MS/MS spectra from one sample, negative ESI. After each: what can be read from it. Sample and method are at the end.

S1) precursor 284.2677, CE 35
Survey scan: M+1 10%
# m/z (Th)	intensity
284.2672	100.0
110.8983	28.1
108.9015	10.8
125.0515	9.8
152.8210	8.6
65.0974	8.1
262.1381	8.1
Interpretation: Best ion formula, uncertain: C18H35O2-. The selected precursor is its M+1 isotope peak. Observed at 21.0 min.

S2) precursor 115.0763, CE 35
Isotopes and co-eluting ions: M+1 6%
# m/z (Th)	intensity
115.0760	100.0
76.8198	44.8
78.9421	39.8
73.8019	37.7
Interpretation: Best ion formula, uncertain: C6H11O2-. This scan alone may not settle the call. Much of the strong signal is not assigned to this ion. Observed at 20.9 min.

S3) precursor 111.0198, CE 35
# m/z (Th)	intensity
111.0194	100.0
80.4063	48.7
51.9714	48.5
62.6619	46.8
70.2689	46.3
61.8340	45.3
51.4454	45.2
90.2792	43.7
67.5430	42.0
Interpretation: The ion is C4H3N2O2-. This scan alone may not settle the call. Much of the strong signal is not assigned to this ion. The spectrum may be mixed. Observed at 21.0 min.

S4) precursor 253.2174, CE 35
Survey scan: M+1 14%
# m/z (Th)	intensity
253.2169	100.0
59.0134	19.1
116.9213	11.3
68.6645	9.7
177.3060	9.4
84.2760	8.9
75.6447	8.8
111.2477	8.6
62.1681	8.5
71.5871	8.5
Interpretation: The ion is C16H29O2-. This scan alone may not settle the call. Observed at 20.8 min.

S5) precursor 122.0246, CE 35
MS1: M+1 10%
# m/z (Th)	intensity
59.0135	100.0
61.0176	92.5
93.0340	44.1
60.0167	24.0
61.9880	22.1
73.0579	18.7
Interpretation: Best ion formula, uncertain: C6H4NO2-. This scan alone may not settle the call. Observed at 21.1 min.

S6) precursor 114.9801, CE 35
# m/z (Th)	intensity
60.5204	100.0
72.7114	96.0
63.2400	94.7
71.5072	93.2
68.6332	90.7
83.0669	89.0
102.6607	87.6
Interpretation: Best ion formula, uncertain: CH4ClO4-. Another ion of the same compound would help confirm this. Much of the strong signal is not assigned to this ion. The spectrum may be mixed. Observed at 20.8 min.

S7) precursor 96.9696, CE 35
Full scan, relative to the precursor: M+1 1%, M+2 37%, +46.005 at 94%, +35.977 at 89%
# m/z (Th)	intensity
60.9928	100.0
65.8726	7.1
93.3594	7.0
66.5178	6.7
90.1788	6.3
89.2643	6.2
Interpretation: Best ion formula, uncertain: CH2ClO3-. This scan alone may not settle the call. Observed at 21.1 min.
Assigned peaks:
m/z 60.9928 CHO3- (loss of HCl)
Ranked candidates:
Carbonic acid, O=C(O)O as [M+Cl]- 20%
chloromethanetriol, OC(O)(O)Cl as [M-H]- 4%
none of these 76%

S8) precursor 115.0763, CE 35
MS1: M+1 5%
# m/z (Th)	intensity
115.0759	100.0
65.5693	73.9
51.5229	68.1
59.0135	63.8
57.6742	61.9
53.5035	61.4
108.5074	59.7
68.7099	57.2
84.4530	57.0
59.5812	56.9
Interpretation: Best ion formula, uncertain: C6H11O2-. This scan alone may not settle the call. Much of the strong signal is not assigned to this ion. Observed at 20.9 min.

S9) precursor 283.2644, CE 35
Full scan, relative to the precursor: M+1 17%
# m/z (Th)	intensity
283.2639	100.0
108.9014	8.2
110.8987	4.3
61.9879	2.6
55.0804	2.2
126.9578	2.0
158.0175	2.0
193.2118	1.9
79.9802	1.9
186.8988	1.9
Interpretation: Best ion formula, uncertain: C18H35O2-. Observed at 21.2 min.

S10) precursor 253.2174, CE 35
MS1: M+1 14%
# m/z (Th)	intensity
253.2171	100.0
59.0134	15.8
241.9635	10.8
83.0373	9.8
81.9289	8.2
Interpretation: Best ion formula, uncertain: C16H29O2-. Observed at 20.9 min.

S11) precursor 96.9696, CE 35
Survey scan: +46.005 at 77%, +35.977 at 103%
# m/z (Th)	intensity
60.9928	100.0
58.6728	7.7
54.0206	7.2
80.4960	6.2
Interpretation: Best ion formula, uncertain: CH2ClO3-. This scan alone may not settle the call. Observed at 20.9 min.
Assigned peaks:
m/z 60.9928 CHO3- (loss of HCl)
Ranked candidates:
Carbonic acid, O=C(O)O as [M+Cl]- 20%
chloromethanetriol, OC(O)(O)Cl as [M-H]- 9%
none of these 71%

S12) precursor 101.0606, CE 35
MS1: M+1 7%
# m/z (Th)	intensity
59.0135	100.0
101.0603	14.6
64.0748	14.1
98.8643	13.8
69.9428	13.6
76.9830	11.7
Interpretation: Ion C5H9O2-, likely [M-H]- of C5H10O2; structure open. This scan alone may not settle the call. Observed at 20.8 min.
Assigned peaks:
m/z 101.0603 C5H9O2- (precursor)
m/z 59.0135 C2H3O2- (loss of C3H6)

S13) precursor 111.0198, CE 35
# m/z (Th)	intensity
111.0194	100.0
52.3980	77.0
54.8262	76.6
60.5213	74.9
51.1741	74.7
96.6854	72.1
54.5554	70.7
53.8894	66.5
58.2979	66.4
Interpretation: The ion is C4H3N2O2-. This scan alone may not settle the call. Much of the strong signal is not assigned to this ion. The spectrum may be mixed. Observed at 21.0 min.

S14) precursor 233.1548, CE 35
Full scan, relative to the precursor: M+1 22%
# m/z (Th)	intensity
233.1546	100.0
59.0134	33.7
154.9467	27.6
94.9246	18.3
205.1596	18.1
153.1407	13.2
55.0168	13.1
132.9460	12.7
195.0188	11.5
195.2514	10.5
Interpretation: Best ion formula, uncertain: C15H21O2-. Observed at 21.0 min.

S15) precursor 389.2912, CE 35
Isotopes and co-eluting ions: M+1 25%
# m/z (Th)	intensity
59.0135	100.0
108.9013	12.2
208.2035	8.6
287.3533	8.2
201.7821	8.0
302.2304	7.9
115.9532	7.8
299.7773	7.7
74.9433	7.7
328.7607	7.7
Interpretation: The ion is C21H41O6-. This scan alone may not settle the call. Observed at 21.1 min.
Assigned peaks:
m/z 59.0135 C2H3O2-

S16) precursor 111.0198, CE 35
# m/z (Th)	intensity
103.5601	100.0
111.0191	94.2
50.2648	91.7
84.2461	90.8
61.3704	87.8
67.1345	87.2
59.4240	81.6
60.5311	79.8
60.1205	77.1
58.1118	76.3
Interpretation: The ion is C4H3N2O2-. This scan alone may not settle the call. Much of the strong signal is not assigned to this ion. The spectrum may be mixed. Observed at 21.1 min.

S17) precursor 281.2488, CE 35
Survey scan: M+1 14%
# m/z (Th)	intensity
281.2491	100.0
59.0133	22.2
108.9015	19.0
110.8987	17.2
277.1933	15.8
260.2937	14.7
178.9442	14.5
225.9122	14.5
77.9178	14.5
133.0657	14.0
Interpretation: Best ion formula, uncertain: C18H33O2-. This scan alone may not settle the call. Observed at 21.2 min.

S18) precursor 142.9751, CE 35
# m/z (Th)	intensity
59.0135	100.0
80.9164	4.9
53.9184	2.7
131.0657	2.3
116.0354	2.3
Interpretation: Best ion formula, uncertain: C2H4ClO5-. Another ion of the same compound would help confirm this. The spectrum may be mixed. Observed at 20.9 min.

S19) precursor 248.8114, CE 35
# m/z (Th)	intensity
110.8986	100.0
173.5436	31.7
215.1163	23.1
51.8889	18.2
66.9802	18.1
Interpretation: Likely inorganic or metal-containing ion. This scan alone may not settle the call. Observed at 20.9 min.

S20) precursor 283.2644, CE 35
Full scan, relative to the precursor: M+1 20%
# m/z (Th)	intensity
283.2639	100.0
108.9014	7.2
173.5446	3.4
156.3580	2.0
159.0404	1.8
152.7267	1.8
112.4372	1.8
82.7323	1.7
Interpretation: Best ion formula, uncertain: C18H35O2-. This scan alone may not settle the call. Observed at 21.1 min.

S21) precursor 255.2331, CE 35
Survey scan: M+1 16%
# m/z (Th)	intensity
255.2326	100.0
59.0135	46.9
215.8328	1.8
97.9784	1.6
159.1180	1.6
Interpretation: Ion C16H31O2-, likely [M-H]- of C16H32O2; structure open. Observed at 21.2 min.
Assigned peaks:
m/z 255.2326 C16H31O2- (precursor)
m/z 59.0135 C2H3O2-
Ranked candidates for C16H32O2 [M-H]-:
tetradecan-2-yl acetate, CCCCCCCCCCCCC(C)OC(C)=O 6%
Tetradecyl acetate, CCCCCCCCCCCCCCOC(C)=O 5%
tetradecan-6-yl acetate, CCCCCCCCC(CCCCC)OC(C)=O 5%
tetradecan-7-yl acetate, CCCCCCCC(CCCCCC)OC(C)=O 4%
none of these 80%

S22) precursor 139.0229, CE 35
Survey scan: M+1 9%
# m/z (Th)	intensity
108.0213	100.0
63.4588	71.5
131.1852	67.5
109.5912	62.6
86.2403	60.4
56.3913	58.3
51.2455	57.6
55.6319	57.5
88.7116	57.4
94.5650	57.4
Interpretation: The ion is C6H4NO3-. The selected precursor is its M+1 isotope peak. Observed at 21.1 min.

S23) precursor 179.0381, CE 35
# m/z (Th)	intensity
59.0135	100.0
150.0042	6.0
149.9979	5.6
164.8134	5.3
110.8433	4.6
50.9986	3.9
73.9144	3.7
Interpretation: Ion C6H11O4S-, likely [M-H]- of C6H12O4S; structure open. This scan alone may not settle the call. Observed at 21.1 min.
Assigned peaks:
m/z 59.0135 C2H3O2-

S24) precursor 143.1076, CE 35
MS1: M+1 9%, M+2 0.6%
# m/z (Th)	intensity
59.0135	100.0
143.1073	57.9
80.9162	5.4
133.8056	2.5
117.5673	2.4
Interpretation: Ion C8H15O2-, likely [M-H]- of C8H16O2; structure open. Observed at 21.1 min.
Assigned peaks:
m/z 143.1073 C8H15O2- (precursor)
m/z 59.0135 C2H3O2- (loss of C6H12)
Ranked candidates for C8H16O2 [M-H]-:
octanoate, CCCCCCCC(=O)O 27%
Hexyl acetate, CCCCCCOC(C)=O 6%
none of these 67%

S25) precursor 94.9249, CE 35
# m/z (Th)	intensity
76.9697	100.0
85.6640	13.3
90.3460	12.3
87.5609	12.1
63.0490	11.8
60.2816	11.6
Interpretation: Likely inorganic or metal-containing ion. Observed at 21.0 min.

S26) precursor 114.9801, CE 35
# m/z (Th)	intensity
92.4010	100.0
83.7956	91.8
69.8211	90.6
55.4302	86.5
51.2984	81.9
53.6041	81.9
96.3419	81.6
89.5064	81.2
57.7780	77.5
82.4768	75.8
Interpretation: Best ion formula, uncertain: CH4ClO4-. Another ion of the same compound would help confirm this. Much of the strong signal is not assigned to this ion. The spectrum may be mixed. Observed at 20.9 min.

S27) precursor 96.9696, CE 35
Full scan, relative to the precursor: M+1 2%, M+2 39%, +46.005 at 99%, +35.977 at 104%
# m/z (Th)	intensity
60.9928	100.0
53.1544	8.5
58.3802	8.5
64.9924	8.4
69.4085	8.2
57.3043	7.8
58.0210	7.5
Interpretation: Best ion formula, uncertain: CH2ClO3-. This scan alone may not settle the call. Observed at 21.2 min.
Assigned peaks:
m/z 60.9928 CHO3- (loss of HCl)
Ranked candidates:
Carbonic acid, O=C(O)O as [M+Cl]- 20%
chloromethanetriol, OC(O)(O)Cl as [M-H]- 4%
none of these 76%

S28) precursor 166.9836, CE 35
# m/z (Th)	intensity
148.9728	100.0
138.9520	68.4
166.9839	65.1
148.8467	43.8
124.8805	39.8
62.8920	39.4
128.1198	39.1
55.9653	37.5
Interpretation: Likely inorganic or metal-containing ion. Observed at 20.8 min.

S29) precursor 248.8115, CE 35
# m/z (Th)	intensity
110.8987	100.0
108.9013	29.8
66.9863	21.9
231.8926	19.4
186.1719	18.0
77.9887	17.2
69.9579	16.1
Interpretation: Likely inorganic or metal-containing ion. Observed at 21.1 min.

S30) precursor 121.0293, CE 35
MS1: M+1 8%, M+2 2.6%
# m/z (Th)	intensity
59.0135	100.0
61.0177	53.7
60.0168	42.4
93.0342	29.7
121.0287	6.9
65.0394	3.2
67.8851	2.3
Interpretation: Ion C7H5O2-, likely [M-H]- of C7H6O2; structure open. Observed at 21.2 min.

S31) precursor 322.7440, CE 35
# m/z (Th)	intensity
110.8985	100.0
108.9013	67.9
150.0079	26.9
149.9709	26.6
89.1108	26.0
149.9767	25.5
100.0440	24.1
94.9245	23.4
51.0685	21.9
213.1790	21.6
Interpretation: Likely inorganic or metal-containing ion. Observed at 21.0 min.

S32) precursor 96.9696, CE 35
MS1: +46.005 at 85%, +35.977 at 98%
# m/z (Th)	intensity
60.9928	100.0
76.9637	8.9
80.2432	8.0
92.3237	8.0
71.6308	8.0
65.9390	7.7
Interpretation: Best ion formula, uncertain: CH2ClO3-. This scan alone may not settle the call. Observed at 21.0 min.
Assigned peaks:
m/z 60.9928 CHO3- (loss of HCl)
Ranked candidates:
Carbonic acid, O=C(O)O as [M+Cl]- 20%
chloromethanetriol, OC(O)(O)Cl as [M-H]- 9%
none of these 71%

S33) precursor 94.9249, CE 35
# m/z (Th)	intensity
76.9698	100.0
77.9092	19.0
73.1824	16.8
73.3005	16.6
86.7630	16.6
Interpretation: Likely inorganic or metal-containing ion. This scan alone may not settle the call. Observed at 21.1 min.

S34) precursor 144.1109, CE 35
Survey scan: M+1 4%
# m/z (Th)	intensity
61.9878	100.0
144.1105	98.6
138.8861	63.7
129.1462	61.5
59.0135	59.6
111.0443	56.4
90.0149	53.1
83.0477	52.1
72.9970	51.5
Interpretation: Best ion formula, uncertain: C8H15O2-. The selected precursor is its M+1 isotope peak. Observed at 21.0 min.

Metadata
Species: Vibrio cholerae
Instrument: Thermo Fusion Orbitrap
Strain: N16961 background
Material: bacterial cells
Method: hilic neg
Run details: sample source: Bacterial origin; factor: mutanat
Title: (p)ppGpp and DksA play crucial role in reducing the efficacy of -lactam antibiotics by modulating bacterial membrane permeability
